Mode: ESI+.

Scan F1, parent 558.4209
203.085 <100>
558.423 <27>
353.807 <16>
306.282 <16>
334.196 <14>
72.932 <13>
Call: Ion formula C27H60NO10+; adduct and structure open. This scan alone may not settle the call. Observed at 2.7 min. Energy setting: 21.

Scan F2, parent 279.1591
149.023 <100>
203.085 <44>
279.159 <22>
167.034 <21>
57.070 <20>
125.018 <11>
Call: Tentatively MEHP, CCCCC(CC)COC(=O)c1ccccc1C(=O)O (C16H22O4, [M+H]+). Class: Benzene and substituted derivatives. Confidence 0.64. Observed at 2.7 min. Energy setting: 21.
Possible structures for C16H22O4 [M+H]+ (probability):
- MEHP, CCCCC(CC)COC(=O)c1ccccc1C(=O)O, p=0.64
- Octyl hydrogen phthalate, CCCCCCCCOC(=O)c1ccccc1C(=O)O, p=0.04
- none of these, p=0.32

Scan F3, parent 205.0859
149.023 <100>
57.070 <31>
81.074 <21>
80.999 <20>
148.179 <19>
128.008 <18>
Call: Mass differences fit C4H8 to 149.023. Ion formula C12H13O3+; adduct and structure open. Confidence 0.93. Observed at 2.7 min. Energy setting: 21.
Possible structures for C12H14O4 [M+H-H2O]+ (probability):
- Diethyl phthalate, CCOC(=O)c1ccccc1C(=O)OCC, p=0.30
- Monobutyl phthalate, CCCCOC(=O)c1ccccc1C(=O)O, p=0.07
- none of these, p=0.63

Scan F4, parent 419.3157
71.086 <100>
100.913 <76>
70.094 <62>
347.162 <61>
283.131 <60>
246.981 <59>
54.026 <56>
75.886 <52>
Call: Best ion formula, uncertain: C26H43O4+. Much of the strong signal is not assigned to this ion. Observed at 2.7 min. Energy setting: 21.

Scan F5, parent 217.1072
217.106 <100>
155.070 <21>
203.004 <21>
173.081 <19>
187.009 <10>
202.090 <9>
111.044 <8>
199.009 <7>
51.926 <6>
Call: Best ion formula, uncertain: C10H17O5+. The call may need more than this one scan. Observed at 2.7 min. Energy setting: 21.

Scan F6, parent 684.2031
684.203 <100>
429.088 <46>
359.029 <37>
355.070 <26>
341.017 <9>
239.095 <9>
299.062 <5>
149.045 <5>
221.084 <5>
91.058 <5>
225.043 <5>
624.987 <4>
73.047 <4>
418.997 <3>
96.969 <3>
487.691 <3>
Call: Reads as siloxane background ion. Confidence 0.95. Observed at 2.7 min. Energy setting: 21.

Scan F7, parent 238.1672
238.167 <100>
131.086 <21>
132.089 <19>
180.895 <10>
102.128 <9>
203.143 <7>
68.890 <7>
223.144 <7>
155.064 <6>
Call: Ion formula C18H21+; adduct and structure open. What was isolated is the M+1 isotope of that ion. The spectrum may be mixed. Observed at 2.7 min. Energy setting: 21.

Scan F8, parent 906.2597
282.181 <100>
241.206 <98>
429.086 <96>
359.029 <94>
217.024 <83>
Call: Reads as siloxane background ion. This scan alone may not settle the call. Confidence 0.93. Observed at 2.7 min. Energy setting: 21.

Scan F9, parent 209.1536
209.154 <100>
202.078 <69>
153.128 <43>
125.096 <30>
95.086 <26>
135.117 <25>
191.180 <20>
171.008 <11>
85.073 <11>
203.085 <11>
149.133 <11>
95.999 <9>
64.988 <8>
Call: Best ion formula, uncertain: C13H21O2+. The spectrum may be mixed. Observed at 2.7 min. Energy setting: 21.

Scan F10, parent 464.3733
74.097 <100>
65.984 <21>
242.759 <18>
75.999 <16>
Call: Best ion formula, uncertain: C28H50NO4+. Confidence 0.66. Observed at 2.7 min. Energy setting: 21.

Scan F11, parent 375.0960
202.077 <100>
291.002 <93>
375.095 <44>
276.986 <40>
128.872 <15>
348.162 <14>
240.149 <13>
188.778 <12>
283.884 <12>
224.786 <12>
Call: Formula candidates: C20H24BrO2+ 0.11. Observed at 2.7 min. Energy setting: 21.

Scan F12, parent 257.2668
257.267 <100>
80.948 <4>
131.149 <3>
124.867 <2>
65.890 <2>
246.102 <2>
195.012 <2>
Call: Best ion formula, uncertain: C16H34NO+. What was isolated is the M+1 isotope of that ion. Observed at 2.7 min. Energy setting: 21.

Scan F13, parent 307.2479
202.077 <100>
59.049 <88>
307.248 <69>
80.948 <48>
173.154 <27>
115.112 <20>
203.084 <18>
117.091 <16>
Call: Likely formula C16H34O5 ([M+H]+, ion C16H35O5+). Observed at 2.7 min. Energy setting: 21.

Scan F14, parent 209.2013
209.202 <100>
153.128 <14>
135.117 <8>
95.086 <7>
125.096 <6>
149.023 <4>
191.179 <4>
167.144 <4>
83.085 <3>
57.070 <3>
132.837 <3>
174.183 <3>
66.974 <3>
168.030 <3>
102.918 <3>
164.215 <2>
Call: No confident match or formula. The spectrum may be mixed. Observed at 2.8 min. Energy setting: 21.

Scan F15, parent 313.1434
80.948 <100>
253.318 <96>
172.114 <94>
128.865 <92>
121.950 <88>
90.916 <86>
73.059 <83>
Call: Best ion formula, uncertain: C19H21O4+. This scan alone may not settle the call. Much of the strong signal is not assigned to this ion. Observed at 2.8 min. Energy setting: 21.

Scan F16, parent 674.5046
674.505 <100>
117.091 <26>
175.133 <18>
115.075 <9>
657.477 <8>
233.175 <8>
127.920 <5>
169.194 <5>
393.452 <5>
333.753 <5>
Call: Mass differences fit NH3 to 657.477. Tentatively PPG (11), CC(O)COC(C)COC(C)COC(C)COC(C)COC(C)COC(C)COC(C)COC(C)COC(C)COC(C)CO (C33H68O12, [M+NH4]+). Class: Organooxygen compounds. Confidence 0.67. Observed at 2.7 min. Energy setting: 21.
Possible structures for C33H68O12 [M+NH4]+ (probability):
- PPG (11), CC(O)COC(C)COC(C)COC(C)COC(C)COC(C)COC(C)COC(C)COC(C)COC(C)COC(C)CO, p=0.67
- none of these, p=0.33

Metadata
Source: Homo sapiens; human cytomegalovirus
MS platform: Thermo Orbitrap Exploris 240
Dose: 100 ug/mL
Method: positive mode, reversed phase C18
Time: 72 hours post infection
Strain: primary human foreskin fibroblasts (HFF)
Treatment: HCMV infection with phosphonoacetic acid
Material: cultured primary fibroblast cells
Study: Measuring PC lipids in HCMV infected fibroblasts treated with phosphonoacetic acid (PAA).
